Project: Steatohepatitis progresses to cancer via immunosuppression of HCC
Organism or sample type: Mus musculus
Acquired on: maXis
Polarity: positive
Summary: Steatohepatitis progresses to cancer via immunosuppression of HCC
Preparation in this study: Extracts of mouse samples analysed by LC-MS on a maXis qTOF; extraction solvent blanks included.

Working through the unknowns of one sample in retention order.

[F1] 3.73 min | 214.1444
Dominant, 50-100%:
116.0703 [C5H10NO2+], 214.1446 [C11H20NO3+ (precursor)]
Major, 15-50%:
81.0657, 168.1384 [C10H18NO+]
Minor, 4-15%:
117.0748, 143.9978, 146.9949, 173.9609, 193.0876, 203.0968
What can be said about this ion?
Likely formula C11H19NO3 ([M+H]+, ion C11H20NO3+). Likely class: Carboxylic acids and derivatives.

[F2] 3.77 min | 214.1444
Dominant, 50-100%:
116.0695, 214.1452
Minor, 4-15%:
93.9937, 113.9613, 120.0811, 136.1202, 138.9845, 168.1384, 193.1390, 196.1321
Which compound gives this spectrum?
Ranked ion formulas (unconfirmed): C11H20NO3+ (score 0.88, explains 38%). Top candidate: [M+H]+ of C11H19NO3. Assuming C11H20NO3+: peaks explained: 196.1321 C11H18NO2+, 168.1384 C10H18NO+, 120.0811 C8H10N+, 116.0695 C5H10NO2+. Mass differences fit H2O to 196.1321, CH2O2 to 168.1384.

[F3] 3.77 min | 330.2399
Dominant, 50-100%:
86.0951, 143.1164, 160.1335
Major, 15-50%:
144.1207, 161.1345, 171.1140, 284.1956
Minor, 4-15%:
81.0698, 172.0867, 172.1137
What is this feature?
Best ion formula, uncertain: C16H32N3O4+.

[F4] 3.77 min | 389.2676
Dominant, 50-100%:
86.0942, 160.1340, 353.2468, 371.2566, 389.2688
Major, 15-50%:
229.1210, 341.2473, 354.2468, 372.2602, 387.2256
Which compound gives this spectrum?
No confident match or formula.

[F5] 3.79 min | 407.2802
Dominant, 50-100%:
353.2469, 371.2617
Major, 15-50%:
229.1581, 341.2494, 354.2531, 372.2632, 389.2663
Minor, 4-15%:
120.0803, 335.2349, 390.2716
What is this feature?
Mass differences fit H2O to 389.2663, 3 H2O to 353.2469. Fragments with one fitting formula: 120.0803 C8H10N+.

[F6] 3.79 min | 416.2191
Dominant, 50-100%:
126.0911 [C7H12NO+], 154.0862 [C8H12NO2+], 301.1556 [C20H19N3+•]
Major, 15-50%:
86.0941, 110.0703 [C5H8N3+], 155.0876, 195.0932, 416.2201 [C22H30N3O5+ (precursor)]
Minor, 4-15%:
120.0795 [C8H10N+], 273.1570
What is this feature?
Likely formula C22H29N3O5 ([M+H]+, ion C22H30N3O5+). This scan alone may not settle the call.

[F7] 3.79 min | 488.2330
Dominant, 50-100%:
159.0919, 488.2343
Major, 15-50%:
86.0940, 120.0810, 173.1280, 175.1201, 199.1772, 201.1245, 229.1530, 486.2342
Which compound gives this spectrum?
Fragments with one fitting formula: 173.1280 C8H17N2O2+, 120.0810 C8H10N+. Often a marker: 120.0810 (phenylalanine immonium); isomers are possible.

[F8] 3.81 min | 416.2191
Dominant, 50-100%:
86.0947, 154.0858 [C8H12NO2+], 301.1535 [C17H21N2O3+]
Major, 15-50%:
116.0674, 126.0916 [C7H12NO+], 136.0763, 195.0879 [C10H13NO3+•], 302.1568, 404.2066, 416.2133 [C22H30N3O5+ (precursor)]
Best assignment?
Likely formula C22H29N3O5 ([M+H]+, ion C22H30N3O5+). This scan alone may not settle the call.

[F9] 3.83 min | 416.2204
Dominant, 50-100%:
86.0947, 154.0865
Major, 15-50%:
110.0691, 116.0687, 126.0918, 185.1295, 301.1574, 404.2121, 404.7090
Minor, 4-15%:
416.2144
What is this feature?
Best ion formula, uncertain: C22H30N3O5+. This scan alone may not settle the call.

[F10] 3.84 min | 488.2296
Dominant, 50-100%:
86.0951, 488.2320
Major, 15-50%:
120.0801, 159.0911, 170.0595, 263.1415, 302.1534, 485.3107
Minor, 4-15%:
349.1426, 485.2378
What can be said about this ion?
Fragments with one fitting formula: 159.0911 C10H11N2+, 120.0801 C8H10N+. Often a marker: 159.0911 (tryptophan immonium), 120.0801 (phenylalanine immonium); isomers are possible.

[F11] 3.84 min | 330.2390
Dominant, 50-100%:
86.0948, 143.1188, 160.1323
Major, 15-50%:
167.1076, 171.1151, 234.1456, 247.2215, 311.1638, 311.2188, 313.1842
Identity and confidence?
Best ion formula, uncertain: C16H32N3O4+. This scan alone may not settle the call.

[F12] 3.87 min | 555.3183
Dominant, 50-100%:
86.0943, 120.0802 [C8H10N+], 295.1668 [C18H21N3O+•], 555.3162 [C30H43N4O6+ (precursor)]
Major, 15-50%:
132.1008 [C6H14NO2+], 229.1550 [C11H21N2O3+], 233.1635 [C14H21N2O+], 261.1581 [C15H21N2O2+], 374.2417 [C21H32N3O3+], 552.3201
Best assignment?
Best ion formula, uncertain: C30H43N4O6+.

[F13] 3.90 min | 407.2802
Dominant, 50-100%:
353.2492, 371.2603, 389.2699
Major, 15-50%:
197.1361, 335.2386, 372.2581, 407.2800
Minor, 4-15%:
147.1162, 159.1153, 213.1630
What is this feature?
Ion formula C24H39O5+; adduct and structure open. This scan alone may not settle the call.

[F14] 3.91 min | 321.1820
Dominant, 50-100%:
168.1019 [C9H14NO2+], 303.1696 [C17H23N2O3+], 321.1811 [C17H25N2O4+ (precursor)]
Major, 15-50%:
108.0809 [C7H10N+], 126.0911 [C7H12NO+], 136.0732, 150.0906 [C9H12NO+], 169.1097, 178.0846, 196.0985
What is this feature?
Best ion formula, uncertain: C17H25N2O4+.

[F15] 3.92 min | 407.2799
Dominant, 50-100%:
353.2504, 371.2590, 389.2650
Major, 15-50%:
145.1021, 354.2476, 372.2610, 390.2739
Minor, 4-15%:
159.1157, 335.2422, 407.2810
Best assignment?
Fragments with one fitting formula: 159.1157 C12H15+.

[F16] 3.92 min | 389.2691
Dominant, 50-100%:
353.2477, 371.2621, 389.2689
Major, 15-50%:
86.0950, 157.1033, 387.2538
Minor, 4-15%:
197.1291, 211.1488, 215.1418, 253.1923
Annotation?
Not annotated.

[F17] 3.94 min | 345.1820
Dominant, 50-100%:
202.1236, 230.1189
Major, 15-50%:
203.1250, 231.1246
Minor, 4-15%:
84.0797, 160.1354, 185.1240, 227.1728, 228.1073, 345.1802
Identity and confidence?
Best ion formula, uncertain: C19H25N2O4+.

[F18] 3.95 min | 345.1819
Dominant, 50-100%:
202.1221 [C13H16NO+], 230.1171 [C14H16NO2+]
Minor, 4-15%:
117.0700 [C9H9+], 131.0497 [C9H7O+], 157.1239, 203.1275, 231.1185, 265.1790, 311.3589, 345.1826 [C19H25N2O4+ (precursor)]
Best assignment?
Likely formula C19H24N2O4 ([M+H]+, ion C19H25N2O4+). This scan alone may not settle the call.

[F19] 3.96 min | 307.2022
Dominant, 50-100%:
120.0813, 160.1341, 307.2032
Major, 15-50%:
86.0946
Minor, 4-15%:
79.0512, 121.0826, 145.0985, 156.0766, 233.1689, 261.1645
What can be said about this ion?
Not annotated.

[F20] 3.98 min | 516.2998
Dominant, 50-100%:
462.2684, 480.2784 [C26H42NO5S+]
Major, 15-50%:
126.0210 [C2H8NO3S+], 481.2826
Minor, 4-15%:
229.1558, 337.2549 [C21H37OS+], 355.2630 [C24H35O2+], 463.2716, 482.2829, 498.2892 [C26H44NO6S+]
What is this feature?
Tentatively taurohyocholic acid, CC(CCC(=O)NCCS(=O)(=O)O)C1CCC2C3C(O)C(O)C4CC(O)CCC4(C)C3CCC12C (C26H45NO7S, [M+H]+). Likely class: Steroids and steroid derivatives.
Ranked candidates for C26H45NO7S [M+H]+: taurohyocholic acid, CC(CCC(=O)NCCS(=O)(=O)O)C1CCC2C3C(O)C(O)C4CC(O)CCC4(C)C3CCC12C: 0.56 | CC(CCC(=O)NCCS(=O)(=O)O)C1CCC2C3CC(O)C4CC(O)CCC4(C)C3CC(O)C12C: 0.07 | CC(CCC(=O)NCCS(=O)(=O)O)C1CCC2C3(O)CCC4CC(O)CCC4(C)C3CC(O)C12C: 0.05 | something else: 0.32

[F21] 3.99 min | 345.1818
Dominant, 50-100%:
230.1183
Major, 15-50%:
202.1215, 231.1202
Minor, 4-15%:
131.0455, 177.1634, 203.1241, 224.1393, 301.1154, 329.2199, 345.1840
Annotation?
Ion formula C19H25N2O4+; adduct and structure open. This scan alone may not settle the call.

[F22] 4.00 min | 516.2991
Dominant, 50-100%:
480.2786 [C26H42NO5S+]
Major, 15-50%:
126.0216 [C2H8NO3S+], 462.2683, 481.2830, 498.2887 [C26H44NO6S+]
Minor, 4-15%:
201.1252, 337.2530 [C24H33O+], 355.2685, 463.2706, 516.2924 [C26H46NO7S+ (precursor)]
What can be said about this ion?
Tentatively taurohyocholic acid, CC(CCC(=O)NCCS(=O)(=O)O)C1CCC2C3C(O)C(O)C4CC(O)CCC4(C)C3CCC12C (C26H45NO7S, [M+H]+). Likely class: Steroids and steroid derivatives.
Ranked candidates for C26H45NO7S [M+H]+: taurohyocholic acid, CC(CCC(=O)NCCS(=O)(=O)O)C1CCC2C3C(O)C(O)C4CC(O)CCC4(C)C3CCC12C: 0.56 | CC(CCC(=O)NCCS(=O)(=O)O)C1CCC2C3CC(O)C4CC(O)CCC4(C)C3CC(O)C12C: 0.07 | CC(CCC(=O)NCCS(=O)(=O)O)C1CCC2C3(O)CCC4CC(O)CCC4(C)C3CC(O)C12C: 0.05 | something else: 0.32

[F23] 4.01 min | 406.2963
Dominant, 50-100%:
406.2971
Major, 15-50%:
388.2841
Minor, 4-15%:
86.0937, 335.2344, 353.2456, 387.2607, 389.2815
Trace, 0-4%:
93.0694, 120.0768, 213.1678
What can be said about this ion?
Mass differences fit H2O to 388.2841. Fragments with one fitting formula: 93.0694 C7H9+.

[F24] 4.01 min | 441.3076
Dominant, 50-100%:
215.1393 [C10H19N2O3+]
Major, 15-50%:
86.0953 [C5H12N+], 441.3076 [C22H41N4O5+ (precursor)]
Minor, 4-15%:
116.0720, 132.1009 [C6H14NO2+], 170.0927 [C7H12N3O2+], 199.1819, 227.1772, 439.1699, 439.2627
What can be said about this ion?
Best ion formula, uncertain: C22H41N4O5+.

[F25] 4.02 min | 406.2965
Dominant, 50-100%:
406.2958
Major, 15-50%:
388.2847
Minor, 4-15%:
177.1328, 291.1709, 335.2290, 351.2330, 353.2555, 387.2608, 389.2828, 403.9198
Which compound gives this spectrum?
Ion formula C24H40NO4+; adduct and structure open.

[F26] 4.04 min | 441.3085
Dominant, 50-100%:
215.1412 [C13H17N3+•]
Major, 15-50%:
441.3086 [C22H41N4O5+ (precursor)]
Minor, 4-15%:
84.0794, 86.0936, 199.1787, 216.1423, 227.1728, 403.2461, 439.1632, 439.2411
What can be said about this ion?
Best ion formula, uncertain: C22H41N4O5+. This scan alone may not settle the call.

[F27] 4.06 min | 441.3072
Dominant, 50-100%:
215.1393 [C10H19N2O3+]
Major, 15-50%:
86.0957 [C5H12N+], 441.3056 [C22H41N4O5+ (precursor)]
Minor, 4-15%:
120.0796 [C8H10N+], 199.1800 [C11H23N2O+], 369.2422, 421.2584, 438.7425, 439.1830, 439.2539
Best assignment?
Best ion formula, uncertain: C22H41N4O5+. This scan alone may not settle the call.

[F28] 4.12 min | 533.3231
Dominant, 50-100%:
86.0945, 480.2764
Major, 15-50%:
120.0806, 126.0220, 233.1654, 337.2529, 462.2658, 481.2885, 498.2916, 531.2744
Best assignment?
Best ion formula, uncertain: C29H45N2O7+.

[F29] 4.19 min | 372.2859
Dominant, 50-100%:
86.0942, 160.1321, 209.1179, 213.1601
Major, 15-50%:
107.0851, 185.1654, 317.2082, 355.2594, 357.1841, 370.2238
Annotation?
Likely formula C19H37N3O4 ([M+H]+, ion C19H38N3O4+).

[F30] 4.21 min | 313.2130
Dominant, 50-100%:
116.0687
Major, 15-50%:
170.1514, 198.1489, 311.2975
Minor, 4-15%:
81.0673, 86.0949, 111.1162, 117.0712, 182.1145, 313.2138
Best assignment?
Best ion formula, uncertain: C16H29N2O4+. Some main peaks are unassigned, so the spectrum may be mixed.

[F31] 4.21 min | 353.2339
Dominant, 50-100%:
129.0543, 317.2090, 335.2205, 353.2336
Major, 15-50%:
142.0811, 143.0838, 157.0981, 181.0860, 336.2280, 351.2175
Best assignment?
Ranked ion formulas (unconfirmed): C20H33O5+ (score 0.88, explains 44%). Assuming C20H33O5+: assigned ions: 335.2205 C20H31O4+, 317.2090 C20H29O3+, 181.0860 C10H13O3+, 129.0543 C6H9O3+. Mass differences fit H2O to 335.2205.

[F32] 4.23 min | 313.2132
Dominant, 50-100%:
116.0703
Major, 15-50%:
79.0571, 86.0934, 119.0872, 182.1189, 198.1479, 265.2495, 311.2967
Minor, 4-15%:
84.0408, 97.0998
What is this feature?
Likely formula C16H28N2O4 ([M+H]+, ion C16H29N2O4+).

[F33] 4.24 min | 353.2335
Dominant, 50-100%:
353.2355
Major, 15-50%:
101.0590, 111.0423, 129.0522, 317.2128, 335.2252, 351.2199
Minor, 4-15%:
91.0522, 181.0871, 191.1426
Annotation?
Unassigned.

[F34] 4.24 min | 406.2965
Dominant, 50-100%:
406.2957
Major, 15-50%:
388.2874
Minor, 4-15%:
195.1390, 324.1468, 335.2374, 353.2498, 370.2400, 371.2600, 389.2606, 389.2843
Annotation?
Best ion formula, uncertain: C24H40NO4+.
